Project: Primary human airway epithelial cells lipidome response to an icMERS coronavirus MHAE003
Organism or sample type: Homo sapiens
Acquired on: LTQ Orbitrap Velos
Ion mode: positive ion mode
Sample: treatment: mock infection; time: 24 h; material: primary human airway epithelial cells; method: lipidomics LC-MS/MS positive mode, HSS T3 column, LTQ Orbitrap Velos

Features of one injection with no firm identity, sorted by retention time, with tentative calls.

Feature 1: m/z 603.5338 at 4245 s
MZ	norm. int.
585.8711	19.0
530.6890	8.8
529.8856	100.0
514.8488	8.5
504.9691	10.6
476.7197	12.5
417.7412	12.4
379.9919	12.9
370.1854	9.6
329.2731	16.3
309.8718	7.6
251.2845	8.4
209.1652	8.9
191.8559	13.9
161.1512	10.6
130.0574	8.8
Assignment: Ion formula C39H71O4+; adduct and structure open. This scan alone may not settle the call.

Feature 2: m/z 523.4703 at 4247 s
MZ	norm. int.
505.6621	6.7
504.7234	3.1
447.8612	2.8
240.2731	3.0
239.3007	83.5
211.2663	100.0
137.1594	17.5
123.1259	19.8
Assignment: Ion formula C33H63O4+; adduct and structure open. This scan alone may not settle the call.

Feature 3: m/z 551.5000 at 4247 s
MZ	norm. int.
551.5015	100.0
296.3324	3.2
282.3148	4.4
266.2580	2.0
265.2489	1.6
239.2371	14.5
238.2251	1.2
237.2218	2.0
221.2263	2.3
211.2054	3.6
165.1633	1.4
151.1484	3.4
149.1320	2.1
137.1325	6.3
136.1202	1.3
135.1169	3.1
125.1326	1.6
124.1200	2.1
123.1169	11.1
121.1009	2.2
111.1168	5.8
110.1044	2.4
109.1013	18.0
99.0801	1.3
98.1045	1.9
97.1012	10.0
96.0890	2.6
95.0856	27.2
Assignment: Best ion formula, uncertain: C35H67O4+. This scan alone may not settle the call.

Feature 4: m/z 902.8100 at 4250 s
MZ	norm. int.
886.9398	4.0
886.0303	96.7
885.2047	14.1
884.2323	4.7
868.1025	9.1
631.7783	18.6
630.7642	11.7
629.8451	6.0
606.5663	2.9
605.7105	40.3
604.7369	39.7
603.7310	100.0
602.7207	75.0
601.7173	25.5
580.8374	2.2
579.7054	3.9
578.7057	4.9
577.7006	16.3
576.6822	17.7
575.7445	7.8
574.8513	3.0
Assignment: Ion formula C57H108NO6+; adduct and structure open. This scan alone may not settle the call.

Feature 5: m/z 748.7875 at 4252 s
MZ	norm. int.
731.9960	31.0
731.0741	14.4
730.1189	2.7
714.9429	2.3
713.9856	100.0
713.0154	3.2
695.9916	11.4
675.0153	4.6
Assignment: Best ion formula, uncertain: C50H102NO2+. This scan alone may not settle the call. Much of the strong signal is not assigned to this ion.

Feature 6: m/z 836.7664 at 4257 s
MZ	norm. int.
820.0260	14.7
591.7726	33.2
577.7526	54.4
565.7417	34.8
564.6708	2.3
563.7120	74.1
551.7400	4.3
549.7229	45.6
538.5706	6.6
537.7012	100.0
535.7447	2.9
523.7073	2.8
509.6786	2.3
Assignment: Ion formula C52H102NO6+; adduct and structure open. This scan alone may not settle the call.

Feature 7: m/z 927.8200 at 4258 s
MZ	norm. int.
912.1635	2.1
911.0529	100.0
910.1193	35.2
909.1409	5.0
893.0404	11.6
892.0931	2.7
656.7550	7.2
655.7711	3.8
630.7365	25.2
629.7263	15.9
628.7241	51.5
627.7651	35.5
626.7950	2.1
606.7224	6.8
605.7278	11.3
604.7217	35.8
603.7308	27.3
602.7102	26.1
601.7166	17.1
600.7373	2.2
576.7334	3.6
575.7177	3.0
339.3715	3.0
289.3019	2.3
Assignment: Best ion formula, uncertain: C59H108NO6+. What was isolated is the M+1 isotope of that ion.

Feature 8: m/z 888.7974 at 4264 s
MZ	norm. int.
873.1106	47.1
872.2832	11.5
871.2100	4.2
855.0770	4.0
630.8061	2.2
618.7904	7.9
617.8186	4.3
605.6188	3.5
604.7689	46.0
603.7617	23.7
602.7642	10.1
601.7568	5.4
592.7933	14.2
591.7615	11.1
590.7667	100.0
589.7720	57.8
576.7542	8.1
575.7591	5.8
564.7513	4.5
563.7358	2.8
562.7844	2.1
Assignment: Ion formula C56H106NO6+; adduct and structure open. This scan alone may not settle the call.

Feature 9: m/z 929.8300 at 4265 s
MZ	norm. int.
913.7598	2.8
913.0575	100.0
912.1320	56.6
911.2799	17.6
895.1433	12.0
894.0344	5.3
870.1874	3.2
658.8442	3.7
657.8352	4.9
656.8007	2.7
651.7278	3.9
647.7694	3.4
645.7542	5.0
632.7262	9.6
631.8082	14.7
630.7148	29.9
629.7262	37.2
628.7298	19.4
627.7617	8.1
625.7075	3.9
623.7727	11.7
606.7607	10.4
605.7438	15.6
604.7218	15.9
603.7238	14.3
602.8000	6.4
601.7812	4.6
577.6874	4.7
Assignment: Best ion formula, uncertain: C58H109N2O6+. Another ion of the same compound would help confirm this.

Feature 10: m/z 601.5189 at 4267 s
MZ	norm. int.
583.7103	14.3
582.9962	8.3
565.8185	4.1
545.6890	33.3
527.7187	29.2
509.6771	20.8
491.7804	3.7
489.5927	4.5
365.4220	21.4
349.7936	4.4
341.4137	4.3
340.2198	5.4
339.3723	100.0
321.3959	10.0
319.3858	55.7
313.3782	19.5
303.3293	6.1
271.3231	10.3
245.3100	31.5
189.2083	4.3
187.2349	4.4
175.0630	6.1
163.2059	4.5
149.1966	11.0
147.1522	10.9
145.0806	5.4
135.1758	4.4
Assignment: Ion formula C39H69O4+; adduct and structure open. This scan alone may not settle the call.

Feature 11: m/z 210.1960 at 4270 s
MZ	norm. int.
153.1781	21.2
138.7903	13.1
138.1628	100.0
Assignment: Ion formula C12H24N3+; adduct and structure open. This scan alone may not settle the call. Much of the strong signal is not assigned to this ion.

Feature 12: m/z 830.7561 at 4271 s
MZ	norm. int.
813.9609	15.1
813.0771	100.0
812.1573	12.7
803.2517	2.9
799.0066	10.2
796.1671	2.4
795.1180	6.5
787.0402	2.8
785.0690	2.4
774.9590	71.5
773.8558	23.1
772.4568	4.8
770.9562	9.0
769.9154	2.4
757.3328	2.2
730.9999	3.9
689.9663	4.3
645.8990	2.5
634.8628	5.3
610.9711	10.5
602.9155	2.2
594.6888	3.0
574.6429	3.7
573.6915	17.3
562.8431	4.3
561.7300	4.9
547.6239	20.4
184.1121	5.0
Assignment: Best ion formula, uncertain: C53H100NO5+. This scan alone may not settle the call.

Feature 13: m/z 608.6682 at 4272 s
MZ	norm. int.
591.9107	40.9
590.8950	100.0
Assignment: Reads as inorganic or metal-containing ion. This scan alone may not settle the call.

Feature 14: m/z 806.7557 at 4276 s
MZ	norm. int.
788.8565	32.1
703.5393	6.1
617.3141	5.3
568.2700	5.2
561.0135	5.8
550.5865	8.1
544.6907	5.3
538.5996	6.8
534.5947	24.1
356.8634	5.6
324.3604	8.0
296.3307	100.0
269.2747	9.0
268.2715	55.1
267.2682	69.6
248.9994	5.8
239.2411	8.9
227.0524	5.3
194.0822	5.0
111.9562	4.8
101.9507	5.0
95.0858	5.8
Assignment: Best ion formula, uncertain: C51H100NO5+. This scan alone may not settle the call.

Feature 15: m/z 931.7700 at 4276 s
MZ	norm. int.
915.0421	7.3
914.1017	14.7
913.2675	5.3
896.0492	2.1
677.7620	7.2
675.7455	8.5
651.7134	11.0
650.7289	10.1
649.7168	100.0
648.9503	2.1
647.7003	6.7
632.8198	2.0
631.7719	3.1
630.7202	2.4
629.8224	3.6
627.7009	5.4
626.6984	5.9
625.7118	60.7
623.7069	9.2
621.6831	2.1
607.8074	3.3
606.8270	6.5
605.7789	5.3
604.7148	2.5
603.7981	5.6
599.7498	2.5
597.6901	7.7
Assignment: Ion formula C59H104NaO6+; adduct and structure open. This scan alone may not settle the call.

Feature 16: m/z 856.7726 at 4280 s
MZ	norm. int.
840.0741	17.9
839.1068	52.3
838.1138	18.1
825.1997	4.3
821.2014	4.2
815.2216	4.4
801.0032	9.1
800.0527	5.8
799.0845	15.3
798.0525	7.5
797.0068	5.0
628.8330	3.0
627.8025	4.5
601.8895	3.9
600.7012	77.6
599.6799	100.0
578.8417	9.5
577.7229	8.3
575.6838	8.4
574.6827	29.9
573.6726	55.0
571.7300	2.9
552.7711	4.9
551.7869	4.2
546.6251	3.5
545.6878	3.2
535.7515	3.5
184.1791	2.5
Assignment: Best ion formula, uncertain: C55H102NO5+. This scan alone may not settle the call.

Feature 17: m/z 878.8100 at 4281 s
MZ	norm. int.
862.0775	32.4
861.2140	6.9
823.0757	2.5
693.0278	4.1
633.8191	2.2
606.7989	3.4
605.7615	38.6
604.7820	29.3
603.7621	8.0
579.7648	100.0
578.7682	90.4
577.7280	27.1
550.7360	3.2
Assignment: Best ion formula, uncertain: C55H106NO6+. What was isolated is the M+2 isotope of that ion.

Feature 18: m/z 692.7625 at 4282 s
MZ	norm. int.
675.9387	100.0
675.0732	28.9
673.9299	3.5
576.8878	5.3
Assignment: Reads as inorganic or metal-containing ion. This scan alone may not settle the call.

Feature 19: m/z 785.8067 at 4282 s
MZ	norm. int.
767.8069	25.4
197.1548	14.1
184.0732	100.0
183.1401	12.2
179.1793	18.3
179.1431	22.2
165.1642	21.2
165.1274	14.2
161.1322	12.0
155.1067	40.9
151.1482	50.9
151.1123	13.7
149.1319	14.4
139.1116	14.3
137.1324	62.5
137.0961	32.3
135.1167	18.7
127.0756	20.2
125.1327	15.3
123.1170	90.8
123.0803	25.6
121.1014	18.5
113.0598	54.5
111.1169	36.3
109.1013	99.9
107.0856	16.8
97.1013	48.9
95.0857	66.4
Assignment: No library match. No formula scored well. Small ions: 151.1482 C11H19+, 137.1324 C10H17+, 123.1170 C9H15+, 109.1013 C8H13+, 95.0857 C7H11+.
